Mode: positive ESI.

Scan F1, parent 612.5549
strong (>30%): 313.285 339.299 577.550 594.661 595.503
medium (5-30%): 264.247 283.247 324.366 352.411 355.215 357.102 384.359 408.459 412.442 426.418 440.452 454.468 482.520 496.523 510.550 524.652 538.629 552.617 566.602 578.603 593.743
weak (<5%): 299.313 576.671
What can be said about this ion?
Ion formula probably C37H74NO5+. This scan alone may not settle the call. Some main peaks are unassigned, so the spectrum may be mixed. tR 3728 s.

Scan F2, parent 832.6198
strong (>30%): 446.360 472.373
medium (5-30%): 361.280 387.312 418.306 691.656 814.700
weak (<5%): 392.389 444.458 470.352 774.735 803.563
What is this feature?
Ion formula C49H87NO7P+; adduct and structure open. This scan alone may not settle the call. tR 3736 s.

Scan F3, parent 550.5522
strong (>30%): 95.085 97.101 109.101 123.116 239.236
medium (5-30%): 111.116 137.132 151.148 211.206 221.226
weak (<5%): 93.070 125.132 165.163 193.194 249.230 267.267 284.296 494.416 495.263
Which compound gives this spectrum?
Ranked ion formulas (unconfirmed): C36H72NO2+ (score 0.53, explains 89%). Assuming C36H72NO2+: assigned ions: 267.267 C18H35O+, 239.236 C16H31O+, 221.226 C16H29+, 211.206 C14H27O+, 165.163 C12H21+, 151.148 C11H19+, 137.132 C10H17+, 125.132 C9H17+, 123.116 C9H15+, 111.116 C8H15+, 109.101 C8H13+, 97.101 C7H13+, 95.085 C7H11+. tR 3742 s.

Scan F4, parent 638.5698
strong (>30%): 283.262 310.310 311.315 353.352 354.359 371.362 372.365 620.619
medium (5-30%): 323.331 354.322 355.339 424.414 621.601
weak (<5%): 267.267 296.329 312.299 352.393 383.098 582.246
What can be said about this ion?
Ion formula probably C39H76NO5+. tR 3745 s.

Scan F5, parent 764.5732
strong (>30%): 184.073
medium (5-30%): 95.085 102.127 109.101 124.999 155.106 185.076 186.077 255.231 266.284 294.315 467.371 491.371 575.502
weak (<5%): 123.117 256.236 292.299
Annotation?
By mass alone: 155.106 C9H15O2+, 109.101 C8H13+, 102.127 C6H16N+, 95.085 C7H11+. tR 3753 s.

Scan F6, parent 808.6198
strong (>30%): 95.085 [C7H11+] 184.073 [C5H15NO4P+] 292.299 [C20H38N+] 419.351 [C27H47O3+]
medium (5-30%): 91.054 [C7H7+] 93.069 [C7H9+] 97.101 [C7H13+] 105.069 [C8H9+] 107.085 [C8H11+] 109.101 [C8H13+] 117.070 [C9H9+] 119.085 [C9H11+] 121.101 [C9H13+] 123.117 [C9H15+] 131.085 [C10H11+] 133.101 [C10H13+] 135.117 [C10H15+] 145.101 [C11H13+] 147.117 [C11H15+] 149.132 [C11H17+] 161.132 [C12H17+] 310.310 [C20H40NO+] 339.289 [C21H39O3+] 390.276 [C20H41NO4P+] 391.320 [C25H43O3+]
weak (<5%): 125.000 [C2H6O4P+] 159.116 [C12H15+] 345.314 [C24H41O+]
Annotation?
Ion formula probably C47H87NO7P+. Class: Glycerophospholipids. Confidence 0.83. tR 3757 s.

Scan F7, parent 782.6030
strong (>30%): 391.481 392.329
medium (5-30%): 364.314 390.373 [C26H48NO+] 419.402 641.652 764.693
weak (<5%): 294.357 393.320 470.377
Identity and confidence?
Ion formula probably C45H85NO7P+. Class: Glycerophospholipids. Confidence 0.80. tR 3761 s.

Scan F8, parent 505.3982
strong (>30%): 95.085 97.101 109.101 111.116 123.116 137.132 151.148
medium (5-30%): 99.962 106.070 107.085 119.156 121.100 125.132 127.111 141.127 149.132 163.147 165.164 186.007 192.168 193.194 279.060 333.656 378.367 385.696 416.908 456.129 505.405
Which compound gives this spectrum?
Ranked ion formulas (unconfirmed): C30H53N2O4+ (score 0.69, explains 76%). The first would be C30H52N2O4 as [M+H]+. Assuming C30H53N2O4+: fragment formulas: 165.164 C12H21+, 163.147 C12H19+, 151.148 C11H19+, 149.132 C11H17+, 141.127 C9H17O+, 137.132 C10H17+, 127.111 C8H15O+, 125.132 C9H17+, 123.116 C9H15+, 121.100 C9H13+, 111.116 C8H15+, 109.101 C8H13+, 107.085 C8H11+, 97.101 C7H13+, 95.085 C7H11+. tR 3767 s.

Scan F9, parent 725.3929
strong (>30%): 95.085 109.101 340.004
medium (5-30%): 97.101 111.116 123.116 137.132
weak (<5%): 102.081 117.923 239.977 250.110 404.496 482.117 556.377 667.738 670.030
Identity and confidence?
By mass alone: 137.132 C10H17+, 123.116 C9H15+, 111.116 C8H15+, 109.101 C8H13+, 97.101 C7H13+, 95.085 C7H11+. tR 3784 s.

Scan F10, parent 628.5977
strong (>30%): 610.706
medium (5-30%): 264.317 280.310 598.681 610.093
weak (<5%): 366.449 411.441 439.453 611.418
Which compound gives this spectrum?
Ion formula C42H78NO2+; adduct and structure open. This scan alone may not settle the call. Some main peaks are unassigned, so the spectrum may be mixed. tR 3786 s.

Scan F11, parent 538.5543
strong (>30%): 239.236 [C16H31O+] 267.267 [C18H35O+] 300.326 [C19H42NO+] 520.541
medium (5-30%): 95.085 [C7H11+] 97.100 [C7H13+] 109.101 [C8H13+] 123.116 [C9H15+] 135.977 142.123 [C8H16NO+] 171.870 183.173 [C12H23O+] 190.059 191.919 231.275 254.284 [C17H36N+] 264.266 272.294 [C17H38NO+] 273.305 282.278 [C18H36NO+] 282.315 [C19H40N+] 298.310 [C19H40NO+] 335.799 394.449 461.059 464.518 [C32H66N+ loss of C3H6O2] 508.537 510.552
Which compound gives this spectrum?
Ion C35H72NO2+, likely [M+H]+ of C35H71NO2; structure open. Confidence 0.84. tR 3805 s.
Chance of each structure for C35H71NO2 [M+H]+: 2-(heptadecylamino)octadec-4-ene-1,3-diol, CCCCCCCCCCCCCC=CC(O)C(CO)NCCCCCCCCCCCCCCCCC, p=14% | not listed, p=86%

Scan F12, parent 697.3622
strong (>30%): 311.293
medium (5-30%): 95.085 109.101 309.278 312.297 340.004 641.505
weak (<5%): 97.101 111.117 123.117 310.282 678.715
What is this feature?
Ranked ion formulas (unconfirmed): C32H57O16+ (score 0.60, explains 68%). The first would be C32H56O16 as [M+H]+. Assuming C32H57O16+: fragment formulas: 311.293 C20H39O2+, 309.278 C20H37O2+, 109.101 C8H13+, 95.085 C7H11+. tR 3807 s.

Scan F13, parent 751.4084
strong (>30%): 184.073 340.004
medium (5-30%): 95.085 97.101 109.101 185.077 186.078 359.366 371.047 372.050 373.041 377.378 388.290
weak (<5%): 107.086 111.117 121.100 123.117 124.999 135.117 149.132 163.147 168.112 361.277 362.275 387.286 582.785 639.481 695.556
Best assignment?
By mass alone: 109.101 C8H13+, 97.101 C7H13+, 95.085 C7H11+. tR 3812 s.

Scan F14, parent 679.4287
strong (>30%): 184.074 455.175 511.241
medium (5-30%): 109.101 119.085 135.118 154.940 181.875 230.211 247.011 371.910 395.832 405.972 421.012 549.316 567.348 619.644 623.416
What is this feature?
By mass alone: 119.085 C9H11+, 109.101 C8H13+. tR 3813 s.

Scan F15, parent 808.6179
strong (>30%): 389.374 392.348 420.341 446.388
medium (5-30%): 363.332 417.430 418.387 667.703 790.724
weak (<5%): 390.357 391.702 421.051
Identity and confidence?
Ion formula C47H87NO7P+; adduct and structure open. This scan alone may not settle the call. tR 3816 s.

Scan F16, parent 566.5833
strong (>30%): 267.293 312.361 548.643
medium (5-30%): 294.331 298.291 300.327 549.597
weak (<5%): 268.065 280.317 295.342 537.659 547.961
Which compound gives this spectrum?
Ion formula C37H76NO2+; adduct and structure open. This scan alone may not settle the call. tR 3818 s.

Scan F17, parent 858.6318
strong (>30%): 474.409 [C34H52N+]
medium (5-30%): 385.314 840.733
weak (<5%): 475.100 717.674
Which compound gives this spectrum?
Ion formula C51H89NO7P+; adduct and structure open. Class: Glycerophospholipids. This scan alone may not settle the call. Confidence 0.96. tR 3820 s.

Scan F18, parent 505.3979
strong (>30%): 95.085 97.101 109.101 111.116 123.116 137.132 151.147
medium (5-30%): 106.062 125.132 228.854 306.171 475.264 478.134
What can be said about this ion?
By mass alone: 151.147 C11H19+, 137.132 C10H17+, 125.132 C9H17+, 123.116 C9H15+, 111.116 C8H15+, 109.101 C8H13+, 97.101 C7H13+, 95.085 C7H11+. tR 3828 s.

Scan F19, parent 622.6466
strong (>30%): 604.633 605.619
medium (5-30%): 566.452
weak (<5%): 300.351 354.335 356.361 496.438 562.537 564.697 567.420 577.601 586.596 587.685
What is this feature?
Ion formula probably C41H84NO2+. tR 3831 s.

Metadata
Source: Homo sapiens
Instrument: LTQ Orbitrap Velos
Preparation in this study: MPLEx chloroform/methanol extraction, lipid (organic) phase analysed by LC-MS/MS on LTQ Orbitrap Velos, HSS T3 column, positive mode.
Treatment: icMERS-CoV infection
Extract: MPLEx chloroform phase (lipids)
Material: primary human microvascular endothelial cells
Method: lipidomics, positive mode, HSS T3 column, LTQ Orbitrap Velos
Time: 0 h
Data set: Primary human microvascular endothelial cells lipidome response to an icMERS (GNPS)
